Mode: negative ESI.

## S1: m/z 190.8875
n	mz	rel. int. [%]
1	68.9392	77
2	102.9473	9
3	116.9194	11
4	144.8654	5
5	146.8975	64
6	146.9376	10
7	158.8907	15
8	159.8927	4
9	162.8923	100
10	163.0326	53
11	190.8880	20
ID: Likely inorganic or metal-containing ion. (p = 0.80) The spectrum may be mixed. Observed at 18.8 min. Collision energy 21.5.

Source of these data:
Sample origin: Solanum lycopersicum
Mass spectrometer: Thermo Q Exactive Plus Orbitrap
Study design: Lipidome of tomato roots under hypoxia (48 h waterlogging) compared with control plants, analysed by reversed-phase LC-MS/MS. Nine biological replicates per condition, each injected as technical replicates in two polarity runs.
Treatment: control (no waterlogging)
Method: C30 reversed phase, negative mode
Extract: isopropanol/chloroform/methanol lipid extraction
Strain: Moneymaker
Material: roots
Project: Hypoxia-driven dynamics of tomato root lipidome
